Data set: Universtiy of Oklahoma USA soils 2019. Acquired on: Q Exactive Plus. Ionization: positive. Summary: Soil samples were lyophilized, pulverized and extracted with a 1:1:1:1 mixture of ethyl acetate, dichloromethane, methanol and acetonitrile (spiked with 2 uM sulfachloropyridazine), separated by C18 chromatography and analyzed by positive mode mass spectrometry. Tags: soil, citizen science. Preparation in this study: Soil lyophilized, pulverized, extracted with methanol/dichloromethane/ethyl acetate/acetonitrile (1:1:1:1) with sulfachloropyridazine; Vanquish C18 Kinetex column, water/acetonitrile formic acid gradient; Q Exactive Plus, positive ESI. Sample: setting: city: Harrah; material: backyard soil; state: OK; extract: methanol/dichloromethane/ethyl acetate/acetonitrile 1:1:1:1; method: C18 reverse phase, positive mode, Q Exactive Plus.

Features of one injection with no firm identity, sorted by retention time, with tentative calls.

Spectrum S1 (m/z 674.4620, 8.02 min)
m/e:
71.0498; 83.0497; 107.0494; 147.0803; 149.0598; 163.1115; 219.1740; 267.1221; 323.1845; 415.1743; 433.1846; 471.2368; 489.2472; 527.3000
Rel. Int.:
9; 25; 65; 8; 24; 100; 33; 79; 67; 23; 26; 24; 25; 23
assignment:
C4H7O+; C5H7O+; C7H7O+ hydroxybenzyl; C10H11O+; C9H9O2+; C11H15O+; C15H23O+ (piece *Cc1cc(C(C)(C)C)c(O)c(C(C)(C)C)c1); C14H19O5+; C18H27O5+; -; C23H29O8+; -; C27H37O8+; -
Assignment: [M+NH4]+ of C39H60O8, probably CC(C)(C)c1cc(CCC(=O)OCC(CO)(CO)COC(=O)CCc2cc(C(C)(C)C)c(O)c(C(C)(C)C)c2)cc(C(C)(C)C)c1O.
Ranked candidates for C39H60O8 [M+NH4]+: CC(C)(C)c1cc(CCC(=O)OCC(CO)(CO)COC(=O)CCc2cc(C(C)(C)C)c(O)c(C(C)(C)C)c2)cc(C(C)(C)C)c1O: 76% | something else: 24%

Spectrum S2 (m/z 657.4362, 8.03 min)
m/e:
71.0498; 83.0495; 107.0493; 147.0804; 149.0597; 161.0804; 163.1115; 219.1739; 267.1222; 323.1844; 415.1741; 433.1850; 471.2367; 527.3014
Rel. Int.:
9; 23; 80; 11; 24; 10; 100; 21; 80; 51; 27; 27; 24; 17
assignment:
C4H7O+; C5H7O+; C7H7O+ hydroxybenzyl; C10H11O+; C9H9O2+; C7H13O4+; C11H15O+; C15H23O+ (piece *Cc1cc(C(C)(C)C)c(O)c(C(C)(C)C)c1); C14H19O5+; C18H27O5+; C23H27O7+; C23H29O8+; C27H35O7+; C31H43O7+
Assignment: [M+H]+ of C39H60O8, probably CC(C)(C)c1cc(CCC(=O)OCC(CO)(CO)COC(=O)CCc2cc(C(C)(C)C)c(O)c(C(C)(C)C)c2)cc(C(C)(C)C)c1O. Likely class: Benzene and substituted derivatives.
Ranked candidates for C39H60O8 [M+H]+: CC(C)(C)c1cc(CCC(=O)OCC(CO)(CO)COC(=O)CCc2cc(C(C)(C)C)c(O)c(C(C)(C)C)c2)cc(C(C)(C)C)c1O: 72% | something else: 28%

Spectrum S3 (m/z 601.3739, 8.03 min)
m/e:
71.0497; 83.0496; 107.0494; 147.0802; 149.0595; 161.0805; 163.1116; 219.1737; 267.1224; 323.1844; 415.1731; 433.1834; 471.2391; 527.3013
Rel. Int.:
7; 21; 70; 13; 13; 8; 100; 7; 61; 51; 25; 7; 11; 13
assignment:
C4H7O+; C5H7O+; C7H7O+; C10H11O+; C9H9O2+; C7H13O4+; C11H15O+; C15H23O+; C14H19O5+; C18H27O5+; C23H27O7+; C23H29O8+; C27H35O7+; C31H43O7+
Assignment: Ion formula probably C35H53O8+.
Ranked candidates for C35H52O8 [M+H]+: CC(C)(C)c1cc(CCC(=O)OCC(CO)(CO)COC(=O)CCc2cc(C(C)(C)C)c(O)c(C(C)(C)C)c2)ccc1O (in silico): 16% | something else: 84%

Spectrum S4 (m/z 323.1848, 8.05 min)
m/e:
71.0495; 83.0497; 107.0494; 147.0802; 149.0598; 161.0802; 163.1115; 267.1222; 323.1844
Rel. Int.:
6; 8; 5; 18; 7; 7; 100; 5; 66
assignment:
C4H7O+; C5H7O+; C7H7O+; C10H11O+; C9H9O2+; C7H13O4+; C11H15O+; C14H19O5+; precursor
Assignment: Ion formula probably C18H27O5+.
Ranked candidates for C18H26O5 [M+H]+: CC(C)(C)c1cc(CCC(=O)OCC2(CO)COC2)ccc1O (in silico): 14% | something else: 86%

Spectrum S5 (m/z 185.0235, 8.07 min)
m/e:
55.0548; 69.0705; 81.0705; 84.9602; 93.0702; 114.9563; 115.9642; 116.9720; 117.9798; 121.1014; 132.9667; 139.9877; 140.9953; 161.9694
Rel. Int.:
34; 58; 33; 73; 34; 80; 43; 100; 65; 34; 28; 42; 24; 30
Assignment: Likely inorganic or metal-containing ion.

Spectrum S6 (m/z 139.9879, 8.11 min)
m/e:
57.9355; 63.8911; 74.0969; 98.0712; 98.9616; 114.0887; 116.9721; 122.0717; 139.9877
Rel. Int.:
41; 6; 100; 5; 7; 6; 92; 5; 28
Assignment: Likely inorganic or metal-containing ion. This scan alone may not settle the call.

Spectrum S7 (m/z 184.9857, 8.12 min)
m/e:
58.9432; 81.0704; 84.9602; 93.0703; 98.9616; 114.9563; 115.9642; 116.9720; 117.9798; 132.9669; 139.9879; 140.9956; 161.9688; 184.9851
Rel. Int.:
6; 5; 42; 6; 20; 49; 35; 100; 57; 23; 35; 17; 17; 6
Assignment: Likely inorganic or metal-containing ion.

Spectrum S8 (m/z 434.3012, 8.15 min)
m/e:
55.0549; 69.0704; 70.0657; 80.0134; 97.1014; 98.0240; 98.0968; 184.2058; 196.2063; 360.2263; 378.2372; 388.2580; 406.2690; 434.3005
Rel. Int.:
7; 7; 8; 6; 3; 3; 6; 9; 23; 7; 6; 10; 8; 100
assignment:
C4H7+; C5H9+; C4H8N+; C4H2NO+; C7H13+; C4H4NO2+; C6H12N+; C12H26N+; C13H26N+; C20H30N3O3+; C20H32N3O4+; C22H34N3O3+; C22H36N3O4+; precursor
Assignment: C24H40N3O4+; most likely C24H39N3O4 as [M+H]+. No structure assigned.

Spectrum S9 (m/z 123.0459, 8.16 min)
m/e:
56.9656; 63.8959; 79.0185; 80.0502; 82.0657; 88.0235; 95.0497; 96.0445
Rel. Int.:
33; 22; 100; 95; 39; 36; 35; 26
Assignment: Small ions: 79.0185 C5H3O+.

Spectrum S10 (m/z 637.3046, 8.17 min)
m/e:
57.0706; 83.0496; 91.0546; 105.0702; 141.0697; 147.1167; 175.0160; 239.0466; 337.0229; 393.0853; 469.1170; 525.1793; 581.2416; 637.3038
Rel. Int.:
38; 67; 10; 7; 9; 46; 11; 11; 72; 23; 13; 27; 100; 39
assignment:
C4H9+; C5H7O+; C7H7+; C8H9+; C11H9+; C11H15+; C6H8O4P+; -; -; C15H23O8P2+; C21H27O8P2+; C25H35O8P2+; C29H43O8P2+; precursor
Assignment: Ion formula probably C33H51O8P2+.
Ranked candidates for C33H50O8P2 [M+H]+: CC(C)(C)c1ccc(OP2(=O)OCC3(CO2)COP(=O)(Oc2ccc(C(C)(C)C)cc2C(C)(C)C)OC3)c(C(C)(C)C)c1: 49% | something else: 51%

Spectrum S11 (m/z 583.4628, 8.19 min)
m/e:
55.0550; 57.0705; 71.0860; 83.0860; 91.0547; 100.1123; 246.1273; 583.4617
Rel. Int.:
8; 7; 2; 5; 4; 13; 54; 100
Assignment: Small ions: 100.1123 C6H14N+, 91.0547 C7H7+, 83.0860 C6H11+, 57.0705 C4H9+, 55.0550 C4H7+. Ranked ion formulas (unconfirmed): C40H59N2O+ 0.11.

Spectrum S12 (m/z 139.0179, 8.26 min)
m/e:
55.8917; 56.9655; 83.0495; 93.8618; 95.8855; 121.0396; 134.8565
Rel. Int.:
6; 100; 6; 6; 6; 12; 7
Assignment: Likely calcium adduct ion: CaC4H7N2O+. This scan alone may not settle the call.

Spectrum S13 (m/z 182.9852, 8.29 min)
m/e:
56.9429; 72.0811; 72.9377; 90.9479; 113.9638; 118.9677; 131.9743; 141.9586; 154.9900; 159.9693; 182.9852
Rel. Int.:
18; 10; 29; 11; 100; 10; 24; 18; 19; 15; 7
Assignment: Likely inorganic or metal-containing ion.

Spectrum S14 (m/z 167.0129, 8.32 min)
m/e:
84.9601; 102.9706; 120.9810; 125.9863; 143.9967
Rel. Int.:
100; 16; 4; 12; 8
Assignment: Likely calcium adduct ion: CaC5H7N2O2+.

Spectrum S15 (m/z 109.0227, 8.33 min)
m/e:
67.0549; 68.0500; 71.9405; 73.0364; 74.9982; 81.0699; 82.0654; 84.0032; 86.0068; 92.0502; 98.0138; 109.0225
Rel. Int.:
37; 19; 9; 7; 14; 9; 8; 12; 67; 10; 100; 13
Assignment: No annotation.

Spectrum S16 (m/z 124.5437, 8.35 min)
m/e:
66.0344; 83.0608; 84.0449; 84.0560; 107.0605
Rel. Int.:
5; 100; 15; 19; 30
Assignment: No annotation.

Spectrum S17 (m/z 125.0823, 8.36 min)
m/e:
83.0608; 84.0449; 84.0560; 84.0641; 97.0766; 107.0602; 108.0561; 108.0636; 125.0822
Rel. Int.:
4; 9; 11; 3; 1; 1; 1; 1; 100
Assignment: Small ions: 97.0766 C5H9N2+, 84.0449 C4H6NO+, 83.0608 C4H7N2+.

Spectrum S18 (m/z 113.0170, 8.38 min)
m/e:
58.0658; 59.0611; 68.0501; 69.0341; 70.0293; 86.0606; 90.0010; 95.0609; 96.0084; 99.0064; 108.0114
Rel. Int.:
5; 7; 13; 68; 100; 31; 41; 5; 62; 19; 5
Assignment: Not annotated.

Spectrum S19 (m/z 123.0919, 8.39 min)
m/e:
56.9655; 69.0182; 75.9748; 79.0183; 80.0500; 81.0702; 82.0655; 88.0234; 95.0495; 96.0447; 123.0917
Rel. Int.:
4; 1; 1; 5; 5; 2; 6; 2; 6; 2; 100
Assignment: Ion formula C7H11N2+; adduct and structure open. This scan alone may not settle the call.

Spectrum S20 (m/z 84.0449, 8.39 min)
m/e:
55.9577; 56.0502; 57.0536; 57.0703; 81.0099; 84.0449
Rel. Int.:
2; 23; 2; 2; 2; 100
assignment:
-; C3H6N+; -; -; -; precursor
Assignment: Ion formula probably C4H6NO+.

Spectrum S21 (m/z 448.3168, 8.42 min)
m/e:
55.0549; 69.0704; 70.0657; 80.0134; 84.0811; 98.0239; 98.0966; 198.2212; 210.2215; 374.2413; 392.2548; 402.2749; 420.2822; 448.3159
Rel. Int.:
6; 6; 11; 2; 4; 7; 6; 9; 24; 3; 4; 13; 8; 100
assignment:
C4H7+; C5H9+; C4H8N+; C4H2NO+; C5H10N+; C4H4NO2+; C6H12N+; C13H28N+; C14H28N+; -; C21H34N3O4+; C23H36N3O3+; -; precursor
Assignment: Ion formula probably C25H42N3O4+.

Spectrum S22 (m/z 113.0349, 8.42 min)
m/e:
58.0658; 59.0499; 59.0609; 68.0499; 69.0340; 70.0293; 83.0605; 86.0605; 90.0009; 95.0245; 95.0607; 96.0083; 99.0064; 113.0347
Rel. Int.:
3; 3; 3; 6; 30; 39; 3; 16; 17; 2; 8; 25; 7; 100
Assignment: Tentatively Uracil, O=c1cc[nH]c(=O)[nH]1 (C4H4N2O2, [M+H]+).

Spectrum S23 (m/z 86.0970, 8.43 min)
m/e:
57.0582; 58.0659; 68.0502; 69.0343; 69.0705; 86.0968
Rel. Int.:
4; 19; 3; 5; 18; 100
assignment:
-; C3H8N+; -; -; C5H9+; precursor
Assignment: C5H12N+; most likely C5H11N as [M+H]+. No structure assigned.
Ranked candidates for C5H11N [M+H]+: Piperidine, C1CCNCC1: 40% | 3-methylbutan-1-imine, CC(C)CC=N: 10% | 2-methylbutan-1-imine, CCC(C)C=N: 4% | something else: 46%

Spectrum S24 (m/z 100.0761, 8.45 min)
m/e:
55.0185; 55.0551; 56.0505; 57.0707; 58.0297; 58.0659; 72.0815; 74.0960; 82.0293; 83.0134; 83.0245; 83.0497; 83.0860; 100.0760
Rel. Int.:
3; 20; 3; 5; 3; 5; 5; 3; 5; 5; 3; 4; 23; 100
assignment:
C3H3O+; C4H7+; C3H6N+; C4H9+; C2H4NO+; C3H8N+; C4H10N+; -; -; -; -; C5H7O+; -; precursor
Assignment: C5H10NO+; most likely C5H9NO as [M+H]+. No structure assigned.

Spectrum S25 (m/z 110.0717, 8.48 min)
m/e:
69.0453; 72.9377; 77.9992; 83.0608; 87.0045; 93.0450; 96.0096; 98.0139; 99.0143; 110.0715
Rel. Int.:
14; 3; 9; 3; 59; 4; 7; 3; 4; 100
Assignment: C5H8N3+; most likely C5H7N3 as [M+H]+. No structure assigned.

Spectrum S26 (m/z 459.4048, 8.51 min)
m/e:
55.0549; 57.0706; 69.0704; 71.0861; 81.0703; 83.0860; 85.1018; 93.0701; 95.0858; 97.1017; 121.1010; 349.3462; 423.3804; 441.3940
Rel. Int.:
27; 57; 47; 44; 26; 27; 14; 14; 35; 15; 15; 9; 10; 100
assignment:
C4H7+; C4H9+; C5H9+; C5H11+; C6H9+; C6H11+; C6H13+; C7H9+; C7H11+; C7H13+; C9H13+; C24H45O+; -; C27H53O4+
Assignment: Tentatively the lipid MG 24:0;O (C27H54O5, [M+H]+).

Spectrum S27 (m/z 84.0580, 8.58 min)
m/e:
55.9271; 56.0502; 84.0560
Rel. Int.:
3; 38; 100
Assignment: Ion formula probably C3H6N3+.

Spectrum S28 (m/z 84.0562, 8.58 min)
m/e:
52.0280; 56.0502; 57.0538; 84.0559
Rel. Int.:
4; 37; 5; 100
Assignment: Ion formula C3H6N3+; adduct and structure open. This scan alone may not settle the call.

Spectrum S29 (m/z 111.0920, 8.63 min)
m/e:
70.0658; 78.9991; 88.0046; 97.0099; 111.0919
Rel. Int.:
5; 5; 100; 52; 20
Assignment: Ion formula probably C6H11N2+. This scan alone may not settle the call. Much of the strong signal is not assigned to this ion.
